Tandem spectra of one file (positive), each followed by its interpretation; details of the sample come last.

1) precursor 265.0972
140.0494|5% (C10H6N+)
167.0599|8% (C11H7N2+ (*c1nccc2c1[nH]c1ccccc12))
205.0762|21% (C14H9N2+)
206.0831|26%
207.0891|7%
219.0925|10% (C15H11N2+)
247.0864|8% (C16H11N2O+)
265.0976|100% (precursor)
Result: Likely Perlolyrine, OCc1ccc(-c2nccc3c2[nH]c2ccccc23)o1 (C16H12N2O2, [M+H]+). (p = 0.77). Observed at 9.1 min.
Candidates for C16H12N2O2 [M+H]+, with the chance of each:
  Perlolyrine, OCc1ccc(-c2nccc3c2[nH]c2ccccc23)o1 (77%)
  [2-(9H-pyrido[3,4-b]indol-1-yl)furan-3-yl]methanol, OCc1ccoc1-c1nccc2c1[nH]c1ccccc12 (3%)
  not listed (20%)

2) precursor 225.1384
154.0652|9% (C11H8N+)
155.0724|4%
181.0765|17% (C12H9N2+)
182.0834|31%
183.0870|5%
195.0923|4% (C13H11N2+)
225.1387|100% (precursor)
Result: [M+H]+ of C15H16N2; a weak lead is 1-butyl-9H-pyrido[3,4-b]indole, CCCCc1nccc2c1[nH]c1ccccc12 or something close to it. (p = 0.51). Observed at 10.0 min.
Candidates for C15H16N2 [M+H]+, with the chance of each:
  1-(2-methylpropyl)-9H-pyrido[3,4-b]indole, CC(C)Cc1nccc2c1[nH]c1ccccc12 (30%)
  1-butyl-9H-pyrido[3,4-b]indole, CCCCc1nccc2c1[nH]c1ccccc12 (16%)
  Marinoquinoline B, CC(C)Cc1nc2ccccc2c2cc[nH]c12 (4%)
  not listed (50%)

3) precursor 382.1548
134.0462|21% (C5H4N5+)
165.0230|6%
182.0494|44%
194.0491|16%
250.1125|100% (C11H16N5S+ (*n1cnc2c(NCC=C(C)C)nc(SC)nc21))
251.1145|13%
252.1091|6% (C10H14N5O3+)
382.1551|23% (precursor)
Result: Likely CSc1nc(NCC=C(C)C)c2ncn(C3OC(CO)C(O)C3O)c2n1 (C16H23N5O4S, [M+H]+). (p = 0.77). Observed at 11.4 min.
Candidates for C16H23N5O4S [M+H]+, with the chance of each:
  CSc1nc(NCC=C(C)C)c2ncn(C3OC(CO)C(O)C3O)c2n1 (77%)
  not listed (23%)

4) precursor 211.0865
115.0542|17% (C9H7+)
140.0494|8% (C10H6N+)
142.0648|2% (C10H8N+)
167.0602|6% (C11H7N2+)
168.0679|7%
169.0759|18% (C11H9N2+)
170.0793|3%
192.0680|5%
193.0757|14% (C13H9N2+)
211.0866|100% (precursor)
Result: [M+H]+ of C13H10N2O; a weak lead is 1-acetyl beta carboline, CC(=O)c1nccc2c1[nH]c1ccccc12 or something close to it. (p = 0.58). Observed at 12.0 min.
Candidates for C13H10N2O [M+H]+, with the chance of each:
  1-acetyl beta carboline, CC(=O)c1nccc2c1[nH]c1ccccc12 (48%)
  1-(1H-perimidin-2-yl)ethanone, CC(=O)C1=Nc2cccc3cccc(c23)N1 (6%)
  1-(9H-pyrido[3,4-b]indol-4-yl)ethanone, CC(=O)c1cncc2[nH]c3ccccc3c12 (3%)
  not listed (43%)

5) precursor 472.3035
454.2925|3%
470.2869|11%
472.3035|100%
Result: C26H43NNaO5+; most likely C26H43NO5 as [M+Na]+. No structure assigned. Observed at 13.3 min.

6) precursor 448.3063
93.0696|17% (C7H9+)
105.0701|17% (C8H9+)
321.2576|17% (C24H33+)
337.2526|26% (C24H33O+)
339.2685|28% (C24H35O+)
355.2628|21% (C24H35O2+)
412.2844|27% (C26H38NO3+)
414.3003|100%
415.3045|16%
430.2961|25% (C26H40NO4+)
Result: Composition C26H42NO5+; not identified further. (p = 1.00). Observed at 13.3 min.

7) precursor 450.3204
76.0390|13% (C2H6NO2+)
105.0697|11% (C8H9+)
107.0854|10% (C8H11+)
119.0854|9% (C9H11+)
215.1788|13% (C16H23+)
321.2568|20% (C24H33+)
339.2677|37% (C24H35O+)
340.2709|10%
414.2996|100% (C26H40NO3+)
415.3031|31%
Result: Glycoursodeoxycholic acid, CC(CCC(=O)NCC(=O)O)C1CCC2C3C(O)CC4CC(O)CCC4(C)C3CCC12C or a close isomer (C26H43NO5, [M+H]+). This scan alone may not settle the call. (p = 0.91). Observed at 13.4 min.
Candidates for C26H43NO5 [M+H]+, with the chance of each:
  Glycoursodeoxycholic acid, CC(CCC(=O)NCC(=O)O)C1CCC2C3C(O)CC4CC(O)CCC4(C)C3CCC12C (25%)
  Glycohyodeoxycholic acid, CC(CCC(=O)NCC(=O)O)C1CCC2C3CC(O)C4CC(O)CCC4(C)C3CCC12C (13%)
  glycodeoxycholic acid, CC(CCC(=O)NCC(=O)O)C1CCC2C3CCC4CC(O)CCC4(C)C3CC(O)C12C (11%)
  not listed (51%)

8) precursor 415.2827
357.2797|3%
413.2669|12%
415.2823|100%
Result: Composition C24H40NaO4+; not identified further. Observed at 14.6 min.

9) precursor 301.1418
171.0063|2%
245.0793|15% (C12H14NaO4+)
301.1420|100% (precursor)
Result: C16H22NaO4+; most likely C16H22O4 as [M+Na]+. No structure assigned. (p = 0.83). Observed at 16.2 min.
Candidates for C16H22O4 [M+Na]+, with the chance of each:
  Dibutyl phthalate, CCCCOC(=O)c1ccccc1C(=O)OCCCC (18%)
  Diisobutyl phthalate, CC(C)COC(=O)c1ccccc1C(=O)OCC(C)C (6%)
  not listed (76%)

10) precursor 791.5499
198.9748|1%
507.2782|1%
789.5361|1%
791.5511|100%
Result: Best ion formula, uncertain: C40H80NaO13+. This ion alone may not settle the call. Observed at 21.1 min.

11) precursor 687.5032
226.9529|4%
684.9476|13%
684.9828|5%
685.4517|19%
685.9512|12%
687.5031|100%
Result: Reads as inorganic or metal-containing ion. (p = 0.80). Observed at 22.3 min.

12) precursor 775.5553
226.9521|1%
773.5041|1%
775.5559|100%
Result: Best ion formula, uncertain: C40H80NaO12+. This ion alone may not settle the call. Observed at 22.4 min.

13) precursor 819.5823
226.9531|3%
749.5780|3% (C41H81O11+)
750.5807|3%
819.5831|100% (precursor)
Result: C42H84NaO13+; most likely C42H84O13 as [M+Na]+. No structure assigned. This ion alone may not settle the call. (p = 0.71). Observed at 22.5 min.

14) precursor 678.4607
226.9526|1%
307.2635|1% (C20H35O2+)
309.2789|1% (C20H37O2+)
611.4145|1% (C35H55N4O5+)
612.4198|1%
678.4604|100% (precursor)
Result: Best ion formula, uncertain: C39H60N5O5+. This scan alone may not settle the call. (p = 0.70). Observed at 23.4 min.

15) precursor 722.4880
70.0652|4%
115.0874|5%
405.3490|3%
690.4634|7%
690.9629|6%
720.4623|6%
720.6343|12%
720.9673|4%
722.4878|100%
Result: Neutral losses: CH4O to 690.4634. Low-mass fragments fit 115.0874 C5H11N2O+, 70.0652 C4H8N+. Observed at 24.3 min.

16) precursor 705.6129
70.0652|100% (C4H8N+)
115.0868|85% (C5H11N2O+)
116.0708|14% (C5H10NO2+)
291.2702|9% (C20H35O+)
405.3489|63% (C25H45N2O2+)
406.3516|17%
423.3590|48% (C25H47N2O3+)
424.3625|13%
603.4161|11%
705.6143|91% (precursor)
Result: C43H81N2O5+; most likely C43H80N2O5 as [M+H]+. No structure assigned. (p = 0.97). Observed at 24.6 min.
Candidates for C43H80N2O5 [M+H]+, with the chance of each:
  CCCCCCCCC=CCCCCCCCC(=O)OC(CCCCCCCC=CCCCCCCCC)CC(=O)NC(CCCN)C(=O)O (in silico) (16%)
  not listed (84%)

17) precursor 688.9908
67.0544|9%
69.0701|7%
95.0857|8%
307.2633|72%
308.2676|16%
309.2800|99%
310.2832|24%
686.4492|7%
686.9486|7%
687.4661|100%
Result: Low-mass fragments fit 95.0857 C7H11+, 69.0701 C5H9+, 67.0544 C5H7+. Observed at 25.0 min.

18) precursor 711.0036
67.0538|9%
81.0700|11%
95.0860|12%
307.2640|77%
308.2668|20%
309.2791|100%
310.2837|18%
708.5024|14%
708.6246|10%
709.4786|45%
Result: Low-mass fragments fit 95.0860 C7H11+, 81.0700 C6H9+. Observed at 25.1 min.

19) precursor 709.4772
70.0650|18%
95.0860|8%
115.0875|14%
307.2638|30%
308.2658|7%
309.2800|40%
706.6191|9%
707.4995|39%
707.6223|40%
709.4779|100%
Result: Low-mass fragments fit 115.0875 C5H11N2O+, 95.0860 C7H11+, 70.0650 C4H8N+. Observed at 25.2 min.

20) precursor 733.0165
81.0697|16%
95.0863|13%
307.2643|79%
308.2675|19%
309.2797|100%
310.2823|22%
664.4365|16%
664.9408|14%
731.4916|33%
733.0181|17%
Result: Low-mass fragments fit 95.0863 C7H11+, 81.0697 C6H9+. Observed at 25.3 min.

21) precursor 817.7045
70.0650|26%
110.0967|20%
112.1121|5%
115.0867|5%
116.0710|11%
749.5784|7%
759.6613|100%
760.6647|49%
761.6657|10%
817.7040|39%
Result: Low-mass fragments fit 116.0710 C5H10NO2+, 115.0867 C5H11N2O+, 110.0967 C7H12N+, 70.0650 C4H8N+. Observed at 25.4 min.

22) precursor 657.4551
283.2643|1% (C18H35O2+)
309.2802|2% (C20H37O2+)
657.4550|100% (precursor)
Result: [M+Na]+ of C34H66O10; probably CCCCCCCCC=CCCCCCCCC(=O)OCCOCCOCCOCCOCCOCCOCCOCCO or a near isomer. (p = 0.71). Observed at 26.0 min.
Candidates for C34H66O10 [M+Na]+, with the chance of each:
  CCCCCCCCC=CCCCCCCCC(=O)OCCOCCOCCOCCOCCOCCOCCOCCO (71%)
  not listed (29%)

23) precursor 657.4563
283.2639|2% (C18H35O2+)
309.2801|2% (C20H37O2+)
657.4553|100% (precursor)
Result: [M+Na]+ of C34H66O10; probably CCCCCCCCC=CCCCCCCCC(=O)OCCOCCOCCOCCOCCOCCOCCOCCO or a near isomer. (p = 0.71). Observed at 26.0 min.
Candidates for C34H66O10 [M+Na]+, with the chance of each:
  CCCCCCCCC=CCCCCCCCC(=O)OCCOCCOCCOCCOCCOCCOCCOCCO (71%)
  not listed (29%)

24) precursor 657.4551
283.2639|2% (C18H35O2+)
309.2790|2%
657.4547|100% (precursor)
Result: [M+Na]+ of C34H66O10; probably CCCCCCCCC=CCCCCCCCC(=O)OCCOCCOCCOCCOCCOCCOCCOCCO or a near isomer. (p = 0.71). Observed at 26.0 min.
Candidates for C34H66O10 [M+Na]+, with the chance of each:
  CCCCCCCCC=CCCCCCCCC(=O)OCCOCCOCCOCCOCCOCCOCCOCCO (71%)
  not listed (29%)

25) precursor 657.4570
283.2641|1% (C18H35O2+)
309.2807|1% (C20H37O2+)
657.4554|100% (precursor)
Result: [M+Na]+ of C34H66O10; probably CCCCCCCCC=CCCCCCCCC(=O)OCCOCCOCCOCCOCCOCCOCCOCCO or a near isomer. (p = 0.71). Observed at 26.0 min.
Candidates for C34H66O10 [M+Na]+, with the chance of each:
  CCCCCCCCC=CCCCCCCCC(=O)OCCOCCOCCOCCOCCOCCOCCOCCO (71%)
  not listed (29%)

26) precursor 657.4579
283.2637|1% (C18H35O2+)
309.2799|1% (C20H37O2+)
657.4555|100% (precursor)
Result: [M+Na]+ of C34H66O10; probably CCCCCCCCC=CCCCCCCCC(=O)OCCOCCOCCOCCOCCOCCOCCOCCO or a near isomer. (p = 0.71). Observed at 26.1 min.
Candidates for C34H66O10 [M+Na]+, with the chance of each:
  CCCCCCCCC=CCCCCCCCC(=O)OCCOCCOCCOCCOCCOCCOCCOCCO (71%)
  not listed (29%)

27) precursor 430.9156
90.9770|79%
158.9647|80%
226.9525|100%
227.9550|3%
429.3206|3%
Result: Reads as inorganic or metal-containing ion. (p = 0.80). Observed at 27.4 min.

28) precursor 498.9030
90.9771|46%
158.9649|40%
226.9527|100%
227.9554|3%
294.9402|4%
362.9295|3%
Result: Reads as salt cluster ion (C7H3O10F6Na6+). (p = 0.96). Observed at 27.4 min.

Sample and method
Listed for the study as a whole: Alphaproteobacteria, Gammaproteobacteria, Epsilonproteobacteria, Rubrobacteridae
MS platform: maXis
Preparation in this study: Cultures (100 mL, mostly ASW/HD 1:10) grown 3-5 days; biomass extracted with acetone, reconstituted in acetonitrile; UPLC C18 column, positive ESI, Bruker maXis HD QToF, data-dependent MS/MS.
Method: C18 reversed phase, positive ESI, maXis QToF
Extract: acetone extract of biomass
Material: bacterial cells
Title: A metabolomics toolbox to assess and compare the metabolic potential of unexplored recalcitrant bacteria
Tags: recalcitrant bacteria, marine bacteria, soil bacteria, novel bacteria species
Accession: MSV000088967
